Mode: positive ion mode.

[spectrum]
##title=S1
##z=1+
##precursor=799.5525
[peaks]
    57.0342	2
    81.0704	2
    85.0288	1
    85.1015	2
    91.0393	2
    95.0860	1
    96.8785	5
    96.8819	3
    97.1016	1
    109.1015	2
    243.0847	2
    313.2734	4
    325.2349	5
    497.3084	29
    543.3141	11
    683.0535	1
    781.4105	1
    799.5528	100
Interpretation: Small ions: 109.1015 C8H13+, 97.1016 C7H13+, 95.0860 C7H11+, 91.0393 C3H7O3+, 85.1015 C6H13+, 85.0288 C4H5O2+, 81.0704 C6H9+. No formula scored well. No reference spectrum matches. Elutes at 751 s.

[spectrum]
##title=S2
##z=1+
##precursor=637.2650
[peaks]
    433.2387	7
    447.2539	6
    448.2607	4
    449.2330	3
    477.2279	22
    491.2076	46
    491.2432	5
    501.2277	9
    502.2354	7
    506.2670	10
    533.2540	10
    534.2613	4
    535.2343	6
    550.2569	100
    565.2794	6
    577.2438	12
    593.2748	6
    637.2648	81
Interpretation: Neutral losses: C6H10O4 to 491.2076. Ranked ion formulas (unconfirmed): C35H41O11+ 0.69; C36H37N4O7+ 0.29. The first would be C35H40O11 as [M+H]+. Under C35H41O11+: fragments: 593.2748 C34H41O9+, 577.2438 C33H37O9+, 565.2794 C33H41O8+, 535.2343 C31H35O8+, 533.2540 C32H37O7+, 501.2277 C31H33O6+, 491.2432 C30H35O6+, 491.2076 C29H31O7+, 477.2279 C29H33O6+, 447.2539 C29H35O4+, 433.2387 C28H33O4+. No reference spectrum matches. Elutes at 671 s.

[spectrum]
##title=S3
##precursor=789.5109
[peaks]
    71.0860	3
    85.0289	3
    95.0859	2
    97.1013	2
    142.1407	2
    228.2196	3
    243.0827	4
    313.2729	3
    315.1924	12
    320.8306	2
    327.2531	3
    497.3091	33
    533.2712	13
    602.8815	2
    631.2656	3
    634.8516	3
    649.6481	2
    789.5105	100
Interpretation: Small ions: 97.1013 C7H13+, 95.0859 C7H11+, 85.0289 C4H5O2+, 71.0860 C5H11+. No formula scored well. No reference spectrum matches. Elutes at 745 s.

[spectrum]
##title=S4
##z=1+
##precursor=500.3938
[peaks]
    67.0549	9 C5H7+
    67.8998	23
    81.0704	16 C6H9+
    83.0861	10 C6H11+
    95.0858	17 C7H11+
    109.1014	68 C8H13+
    121.1013	11 C9H13+
    127.1117	31 C8H15O+
    135.1168	10 C10H15+
    137.0960	10 C9H13O+
    141.1272	24 C9H17O+
    165.0909	25 C10H13O2+
    183.1014	100 C10H15O3+
    183.1377	25 C11H19O2+
    233.2260	16 C17H29+
    261.2212	14 C18H29O+
    279.2314	68 C18H31O2+
    311.2576	71 C19H35O3+
Interpretation: Likely formula C28H50O6 ([M+NH4]+, ion C28H54NO6+). (p = 0.90). Elutes at 654 s.

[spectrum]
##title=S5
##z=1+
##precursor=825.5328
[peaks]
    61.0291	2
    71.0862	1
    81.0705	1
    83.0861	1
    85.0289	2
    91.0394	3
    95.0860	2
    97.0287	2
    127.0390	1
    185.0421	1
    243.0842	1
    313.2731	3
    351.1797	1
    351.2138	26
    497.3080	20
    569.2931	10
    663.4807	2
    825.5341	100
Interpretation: Small ions: 97.0287 C5H5O2+, 95.0860 C7H11+, 91.0394 C3H7O3+, 85.0289 C4H5O2+. No formula scored well. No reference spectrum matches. Elutes at 674 s.

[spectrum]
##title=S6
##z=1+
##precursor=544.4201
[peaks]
    68.0845	34
    71.0862	22 C5H11+
    81.0705	31 C6H9+
    93.0704	20 C7H9+
    95.0860	26 C7H11+
    97.1016	23 C7H13+
    99.0809	26 C6H11O+
    107.0859	27 C8H11+
    109.1014	31 C8H13+
    121.1015	19 C9H13+
    125.0962	29 C8H13O+
    135.1169	19 C10H15+
    203.1278	26 C10H19O4+
    277.2159	100 C18H29O2+
    291.2315	38 C19H31O2+
    309.2422	88 C19H33O3+
    323.2579	27 C20H35O3+
    331.2265	19
Interpretation: Best ion formula, uncertain: C30H58NO7+. (p = 0.72). Elutes at 674 s.

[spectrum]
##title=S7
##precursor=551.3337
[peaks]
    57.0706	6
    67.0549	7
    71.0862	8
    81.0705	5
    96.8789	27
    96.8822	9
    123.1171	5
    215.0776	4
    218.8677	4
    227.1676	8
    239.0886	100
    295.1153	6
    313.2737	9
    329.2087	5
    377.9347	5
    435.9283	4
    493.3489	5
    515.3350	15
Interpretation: Ion formula C29H52KO7+; adduct and structure open. This ion alone may not settle the call. Elutes at 679 s.

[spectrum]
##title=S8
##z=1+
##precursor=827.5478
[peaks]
    61.0291	2 C2H5O2+
    71.0861	2 C5H11+
    73.0290	2 C3H5O2+
    83.0860	1 C6H11+
    85.0289	2 C4H5O2+
    91.0394	2 C3H7O3+
    91.9466	2
    91.9499	5
    95.0859	2 C7H11+
    97.0287	2 C5H5O2+
    109.1014	2 C8H13+
    127.0390	1 C6H7O3+
    243.0836	2 C9H16NaO6+
    313.2731	3
    353.2292	6
    497.3080	25 C25H46NaO8+
    571.3082	11 C27H48NaO11+
    827.5479	100 C43H80NaO13+ (precursor)
Interpretation: Best ion formula, uncertain: C43H80NaO13+. (p = 0.67). Elutes at 660 s.

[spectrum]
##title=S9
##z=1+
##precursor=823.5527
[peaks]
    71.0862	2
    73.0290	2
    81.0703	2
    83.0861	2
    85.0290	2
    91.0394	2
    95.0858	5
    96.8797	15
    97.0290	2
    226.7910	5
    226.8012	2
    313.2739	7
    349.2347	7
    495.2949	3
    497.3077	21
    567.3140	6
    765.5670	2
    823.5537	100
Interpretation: Small ions: 97.0290 C5H5O2+, 95.0858 C7H11+, 91.0394 C3H7O3+, 85.0290 C4H5O2+, 83.0861 C6H11+, 81.0703 C6H9+. No formula scored well. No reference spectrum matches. Elutes at 738 s.

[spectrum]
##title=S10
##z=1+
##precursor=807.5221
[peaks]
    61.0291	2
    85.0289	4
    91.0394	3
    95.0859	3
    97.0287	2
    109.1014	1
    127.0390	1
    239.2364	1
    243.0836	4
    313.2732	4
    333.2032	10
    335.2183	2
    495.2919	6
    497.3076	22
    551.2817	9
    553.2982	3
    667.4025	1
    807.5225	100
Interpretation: Best ion formula, uncertain: C43H76NaO12+. Elutes at 685 s.

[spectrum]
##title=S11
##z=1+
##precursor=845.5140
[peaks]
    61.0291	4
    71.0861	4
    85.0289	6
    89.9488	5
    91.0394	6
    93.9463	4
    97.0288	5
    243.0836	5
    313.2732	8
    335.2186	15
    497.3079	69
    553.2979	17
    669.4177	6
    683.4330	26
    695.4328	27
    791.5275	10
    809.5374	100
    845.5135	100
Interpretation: Small ions: 97.0288 C5H5O2+, 91.0394 C3H7O3+, 85.0289 C4H5O2+. No formula scored well. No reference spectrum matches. Elutes at 718 s.

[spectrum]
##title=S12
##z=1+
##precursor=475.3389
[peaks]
    119.0857	5 C9H11+
    147.0804	4 C10H11O+
    151.0366	2
    219.0989	70 C11H16NaO3+
    475.3397	100 C27H48NaO5+ (precursor)
Interpretation: Best ion formula, uncertain: C27H48NaO5+. (p = 0.81). Elutes at 715 s.

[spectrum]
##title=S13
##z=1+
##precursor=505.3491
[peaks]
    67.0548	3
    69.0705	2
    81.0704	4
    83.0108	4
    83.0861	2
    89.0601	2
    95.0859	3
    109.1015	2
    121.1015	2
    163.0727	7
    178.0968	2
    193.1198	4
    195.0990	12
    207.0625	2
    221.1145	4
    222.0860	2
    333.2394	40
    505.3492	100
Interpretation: Ion formula C28H50NaO6+; adduct and structure open. This ion alone may not settle the call. Elutes at 655 s.

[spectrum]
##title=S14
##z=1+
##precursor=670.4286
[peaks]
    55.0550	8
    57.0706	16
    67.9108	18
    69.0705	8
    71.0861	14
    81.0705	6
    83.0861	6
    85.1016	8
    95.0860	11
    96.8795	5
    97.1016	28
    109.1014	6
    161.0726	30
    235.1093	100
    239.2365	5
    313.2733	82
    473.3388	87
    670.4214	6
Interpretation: Small ions: 109.1014 C8H13+, 97.1016 C7H13+, 95.0860 C7H11+, 85.1016 C6H13+, 83.0861 C6H11+, 81.0705 C6H9+. No formula scored well. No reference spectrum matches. Elutes at 688 s.

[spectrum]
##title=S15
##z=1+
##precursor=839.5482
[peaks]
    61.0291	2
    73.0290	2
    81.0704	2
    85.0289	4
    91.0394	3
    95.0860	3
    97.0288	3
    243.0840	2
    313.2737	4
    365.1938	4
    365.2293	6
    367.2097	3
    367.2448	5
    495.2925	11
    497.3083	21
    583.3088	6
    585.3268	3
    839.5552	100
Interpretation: Small ions: 97.0288 C5H5O2+, 95.0860 C7H11+, 91.0394 C3H7O3+, 85.0289 C4H5O2+, 81.0704 C6H9+, 73.0290 C3H5O2+. No formula scored well. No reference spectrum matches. Elutes at 676 s.

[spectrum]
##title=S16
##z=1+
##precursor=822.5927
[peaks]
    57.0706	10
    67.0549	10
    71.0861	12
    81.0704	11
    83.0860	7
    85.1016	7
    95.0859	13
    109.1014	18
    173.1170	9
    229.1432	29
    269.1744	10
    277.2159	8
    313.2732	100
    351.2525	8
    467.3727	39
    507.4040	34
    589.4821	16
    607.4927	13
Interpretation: Likely formula C43H80O13 ([M+NH4]+, ion C43H84NO13+). Elutes at 660 s.

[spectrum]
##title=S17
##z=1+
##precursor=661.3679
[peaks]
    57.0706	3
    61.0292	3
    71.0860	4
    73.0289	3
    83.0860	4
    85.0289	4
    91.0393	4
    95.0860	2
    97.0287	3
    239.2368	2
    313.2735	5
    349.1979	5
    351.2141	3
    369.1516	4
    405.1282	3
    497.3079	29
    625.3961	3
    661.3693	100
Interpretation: Small ions: 97.0287 C5H5O2+, 95.0860 C7H11+, 91.0393 C3H7O3+, 85.0289 C4H5O2+, 83.0860 C6H11+, 73.0289 C3H5O2+, 71.0860 C5H11+. No formula scored well. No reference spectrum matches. Elutes at 680 s.

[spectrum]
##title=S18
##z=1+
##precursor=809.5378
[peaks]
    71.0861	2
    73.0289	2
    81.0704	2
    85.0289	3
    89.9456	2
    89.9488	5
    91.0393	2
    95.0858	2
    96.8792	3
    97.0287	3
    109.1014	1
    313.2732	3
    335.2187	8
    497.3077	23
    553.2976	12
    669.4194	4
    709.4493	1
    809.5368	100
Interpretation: Small ions: 109.1014 C8H13+, 97.0287 C5H5O2+, 95.0858 C7H11+, 91.0393 C3H7O3+, 85.0289 C4H5O2+, 81.0704 C6H9+, 73.0289 C3H5O2+, 71.0861 C5H11+. No formula scored well. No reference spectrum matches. Elutes at 717 s.

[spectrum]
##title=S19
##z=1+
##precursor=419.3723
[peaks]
    57.0706	95 C4H9+
    59.0499	50 C3H7O+
    69.0704	2
    71.0861	100 C5H11+
    85.1016	73 C6H13+
    89.0600	3
    96.8798	3
    97.1014	3
    99.1171	8 C7H15+
    113.1327	11 C8H17+
    117.0911	18 C6H13O2+
    127.1482	4
    169.1951	3
    227.2365	6 C15H31O+
Interpretation: Tentatively CCCCCCCCCCCCOCC(C)OCC(C)OCC(C)OCC(C)O or a related isomer (C24H50O5, [M+H]+). Class: Organooxygen compounds. (p = 0.54). Elutes at 700 s.
Chance of each structure for C24H50O5 [M+H]+: 54% CCCCCCCCCCCCOCC(C)OCC(C)OCC(C)OCC(C)O | 20% 2-[2-[2-(2-dodecoxypropoxy)propoxy]propoxy]propan-1-ol, CCCCCCCCCCCCOC(C)COC(C)COC(C)COC(C)CO | 26% other

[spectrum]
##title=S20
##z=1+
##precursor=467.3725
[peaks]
    55.0550	5 C4H7+
    57.0706	25 C4H9+
    67.0549	46 C5H7+
    69.0705	9 C5H9+
    71.0861	22 C5H11+
    81.0704	18 C6H9+
    83.0860	14 C6H11+
    85.1017	16 C6H13+
    95.0859	23 C7H11+
    97.1016	8 C7H13+
    109.1014	80 C8H13+
    111.0806	5 C7H11O+
    119.0856	5 C9H11+
    123.1169	6 C9H15+
    155.1066	7 C9H15O2+
    173.1171	24 C9H17O3+
    239.2364	8 C16H31O+
    467.3723	100 C28H51O5+ (precursor)
Interpretation: Best ion formula, uncertain: C28H51O5+. (p = 0.81). Elutes at 661 s.

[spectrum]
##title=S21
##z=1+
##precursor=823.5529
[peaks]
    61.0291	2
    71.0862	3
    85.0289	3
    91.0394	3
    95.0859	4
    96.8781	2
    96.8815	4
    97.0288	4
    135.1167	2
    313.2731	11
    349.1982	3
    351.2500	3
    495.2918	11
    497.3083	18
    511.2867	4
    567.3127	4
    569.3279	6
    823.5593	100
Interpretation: Best ion formula, uncertain: C44H80NaO12+. This ion alone may not settle the call. Elutes at 716 s.

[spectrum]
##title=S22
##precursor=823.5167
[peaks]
    61.0291	2 C2H5O2+
    71.0861	2 C5H11+
    73.0290	2 C3H5O2+
    81.0704	2 C6H9+
    85.0290	2 C4H5O2+
    91.0395	2 C3H7O3+
    95.0859	2 C7H11+
    96.8812	2
    97.0287	2 C5H5O2+
    109.1015	1 C8H13+
    243.0839	2 C9H16NaO6+
    313.2732	4
    349.1981	19 C18H30NaO5+
    495.2935	2 C25H44NaO8+
    497.3078	18 C25H46NaO8+
    567.2770	9 C27H44NaO11+
    695.4346	2 C36H64NaO11+
    823.5165	100 C43H76NaO13+ (precursor)
Interpretation: Best ion formula, uncertain: C43H76NaO13+. This ion alone may not settle the call. (p = 0.72). Elutes at 679 s.

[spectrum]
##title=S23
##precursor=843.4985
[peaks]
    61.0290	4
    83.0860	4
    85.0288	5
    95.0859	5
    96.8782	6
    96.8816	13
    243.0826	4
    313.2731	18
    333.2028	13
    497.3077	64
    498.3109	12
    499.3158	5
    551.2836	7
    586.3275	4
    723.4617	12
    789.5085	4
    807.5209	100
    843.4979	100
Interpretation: Small ions: 95.0859 C7H11+, 85.0288 C4H5O2+. No formula scored well. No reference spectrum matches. Elutes at 705 s.

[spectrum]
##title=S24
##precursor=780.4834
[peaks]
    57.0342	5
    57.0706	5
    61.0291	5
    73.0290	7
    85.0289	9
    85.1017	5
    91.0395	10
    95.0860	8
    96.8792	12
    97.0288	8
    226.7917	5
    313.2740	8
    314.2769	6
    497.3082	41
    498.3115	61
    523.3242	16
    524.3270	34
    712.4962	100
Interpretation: Small ions: 97.0288 C5H5O2+, 95.0860 C7H11+, 91.0395 C3H7O3+, 85.1017 C6H13+, 85.0289 C4H5O2+, 73.0290 C3H5O2+. No formula scored well. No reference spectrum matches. Elutes at 751 s.

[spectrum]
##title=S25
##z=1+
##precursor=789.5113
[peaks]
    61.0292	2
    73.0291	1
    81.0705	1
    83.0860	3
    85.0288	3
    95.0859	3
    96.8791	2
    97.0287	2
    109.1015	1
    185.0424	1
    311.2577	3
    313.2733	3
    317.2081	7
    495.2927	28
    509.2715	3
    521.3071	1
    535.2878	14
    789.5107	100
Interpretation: Small ions: 109.1015 C8H13+, 97.0287 C5H5O2+, 95.0859 C7H11+, 85.0288 C4H5O2+, 83.0860 C6H11+, 81.0705 C6H9+. No formula scored well. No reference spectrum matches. Elutes at 707 s.

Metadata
Source given for the study: environmental samples
Instrument: QExactive+
Study design: Interlaboratory ring trial of non-targeted LC-MS/MS of dissolved organic matter (DOM). Seawater DOM extract was mixed with different amounts of Synechococcus algal extract and spiked with standards, and this data set comes from one laboratory. The design supports comparing sample types with differing algal extract proportions.
This injection: material: seawater DOM extract (SPE PPL) mixed with algal extract; treatment: algal extract only
Data set: DOM LCMS Interlab Ring Trial - Lab 9
Repository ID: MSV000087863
